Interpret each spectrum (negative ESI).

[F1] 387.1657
59.014; 999 <C2H3O2-> / 141.017; 387 / 87.009; 185 <C3H3O3-> / 139.974; 183
-> Ion formula probably C18H27O9-. The spectrum may be mixed. Retention 107 s. Collision energy 30.

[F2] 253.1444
209.155; 999 <C13H21O2- (CO2 lost)> / 171.139; 623 <C10H19O2- (C4H2O2 lost)> / 253.146; 244 <precursor>
-> Ion C14H21O4-, likely [M-H]- of C14H22O4; structure open. This scan alone may not settle the call. The spectrum may be mixed. Retention 107 s. Collision energy 30.
Candidates for C14H22O4 [M-H]-, with the chance of each: C=C1C(=O)OC(CCCCCCCC)C1C(=O)O, p=0.23; 4-methyl-2-octyl-5-oxo-2H-furan-3-carboxylic acid, CCCCCCCCC1OC(=O)C(C)=C1C(=O)O, p=0.04; not listed, p=0.73

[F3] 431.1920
59.014; 999 <C2H3O2-> / 87.009; 488 <C3H3O3-> / 54.953; 318 / 234.195; 233
-> Ion formula probably C20H31O10-. The spectrum may be mixed. Retention 109 s. Collision energy 30.

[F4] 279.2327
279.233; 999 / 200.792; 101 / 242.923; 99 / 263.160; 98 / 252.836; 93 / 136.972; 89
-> Composition C18H31O2-; not identified further. Another ion of the same compound would help confirm this. Retention 108 s. Collision energy 30.

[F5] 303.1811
59.014; 999 <C2H3O2-> / 87.009; 283 <C3H3O3-> / 284.976; 222 / 163.033; 184 / 270.747; 169 / 131.172; 139
-> Composition C15H27O6-; not identified further. This scan alone may not settle the call. The spectrum may be mixed. Retention 108 s. Collision energy 30.

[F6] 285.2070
285.208; 999 <precursor> / 59.014; 574 <C2H3O2-> / 267.197; 396 <C16H27O3- (H2O lost)> / 87.009; 370 <C3H3O3-> / 163.104; 285 / 54.970; 226
-> Ion C16H29O4-, likely [M-H]- of C16H30O4; structure open. The spectrum may be mixed. Retention 108 s. Collision energy 30.

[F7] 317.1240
59.014; 999 <C2H3O2-> / 99.045; 451 <C5H7O2-> / 87.009; 263 <C3H3O3-> / 235.974; 210 / 143.070; 143 / 74.967; 126 / 234.977; 124 / 197.057; 113 / 113.061; 107 <C6H9O2-> / 107.860; 97
-> Composition C14H21O8-; not identified further. This scan alone may not settle the call. The spectrum may be mixed. Retention 108 s. Collision energy 30.

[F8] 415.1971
59.014; 999 <C2H3O2-> / 87.009; 262 <C3H3O3-> / 173.989; 188 / 112.906; 187 / 317.098; 163
-> Composition C20H31O9-; not identified further. This scan alone may not settle the call. The spectrum may be mixed. Retention 108 s. Collision energy 30.

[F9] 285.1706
87.009; 999 <C3H3O3-> / 285.171; 823 <precursor> / 59.014; 784 <C2H3O2-> / 126.890; 577 / 194.837; 537 / 91.872; 516
-> Ion formula probably C15H25O5-. The spectrum may be mixed. Retention 107 s. Collision energy 30.

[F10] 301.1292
59.014; 999 <C2H3O2-> / 87.009; 306 <C3H3O3-> / 301.128; 258 <precursor> / 101.070; 217 / 71.919; 201
-> Composition C14H21O7-; not identified further. This scan alone may not settle the call. The spectrum may be mixed. Retention 108 s. Collision energy 30.

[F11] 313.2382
59.014; 999 <C2H3O2-> / 313.239; 389 <precursor> / 91.022; 181 / 89.024; 123 <C3H5O3->
-> Composition C18H33O4-; not identified further. This scan alone may not settle the call. The spectrum may be mixed. Retention 107 s. Collision energy 30.

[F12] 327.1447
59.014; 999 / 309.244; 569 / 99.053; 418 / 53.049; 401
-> Ion formula probably C16H23O7-. The spectrum may be mixed. Retention 108 s. Collision energy 30.

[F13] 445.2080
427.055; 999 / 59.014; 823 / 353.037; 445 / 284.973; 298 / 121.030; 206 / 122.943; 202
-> Likely metal adduct ion. The spectrum may be mixed. Retention 107 s. Collision energy 30.

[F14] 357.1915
59.014; 999 <C2H3O2-> / 357.190; 723 <precursor> / 87.009; 308 <C3H3O3-> / 56.047; 269
-> Composition C18H29O7-; not identified further. This scan alone may not settle the call. The spectrum may be mixed. Retention 108 s. Collision energy 30.

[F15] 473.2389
59.014; 999 <C2H3O2-> / 87.009; 160 <C3H3O3-> / 244.197; 127 / 243.015; 119 <C9H7O8->
-> Ion formula probably C23H37O10-. Another ion of the same compound would help confirm this. The spectrum may be mixed. Retention 109 s. Collision energy 30.

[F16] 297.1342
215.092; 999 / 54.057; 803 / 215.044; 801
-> Ion formula probably C15H21O6-. This scan alone may not settle the call. The spectrum may be mixed. Retention 108 s. Collision energy 30.

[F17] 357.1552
59.014; 999 <C2H3O2-> / 87.009; 459 <C3H3O3-> / 353.722; 229 / 74.107; 220 / 113.061; 217 <C6H9O2-> / 109.096; 199
-> Ion formula probably C17H25O8-. The spectrum may be mixed. Retention 107 s. Collision energy 30.

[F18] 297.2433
297.243; 999 <precursor> / 121.029; 56 / 59.014; 47 <C2H3O2-> / 215.092; 36 / 87.009; 26 <C3H3O3-> / 57.035; 19 <C3H5O-> / 97.066; 16 <C6H9O-> / 253.181; 14 <C15H25O3- (C3H8 lost)> / 279.196; 13 / 253.217; 13 <C16H29O2- (C2H4O lost)> / 253.254; 12 <C17H33O- (CO2 lost)> / 83.050; 10 <C5H7O-> / 73.029; 10 <C3H5O2-> / 253.145; 9 / 127.040; 8 <C6H7O3-> / 279.233; 8 <C18H31O2- (H2O lost)> / 111.081; 8 <C7H11O-> / 113.061; 7 <C6H9O2-> / 111.045; 7 <C6H7O2-> / 123.081; 7 <C8H11O-> / 86.025; 7 / 253.108; 6 / 155.071; 6 <C8H11O3-> / 210.195; 6 / 99.045; 6 <C5H7O2-> / 143.071; 6 <C7H11O3-> / 171.102; 6 <C9H15O3-> / 61.988; 5
-> Ion C18H33O3-, likely [M-H]- of C18H34O3; structure open. Retention 108 s. Collision energy 30.

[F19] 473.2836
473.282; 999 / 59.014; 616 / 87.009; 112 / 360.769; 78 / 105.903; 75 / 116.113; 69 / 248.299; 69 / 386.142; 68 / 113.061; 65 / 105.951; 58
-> Ranked ion formulas (unconfirmed): C27H41N2O3S- (47% of fragment height). The spectrum may be mixed. Retention 107 s. Collision energy 30.

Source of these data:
Sample origin: Caenorhabditis elegans
Instrument: Thermo Orbitrap ID-X Tribrid
Sample: medium: NGM plates with OP50, 51 mM NaCl; time: day 1 adult; material: whole worms (day 1 adults); genotype: osm-8(dr170) mutant; method: negative mode lipidomics, C18; chromatography: Reversed phase; Thermo Accucore Vanquish C18+ UHPLC (100 x 2.1mm, 1.5um)
Study: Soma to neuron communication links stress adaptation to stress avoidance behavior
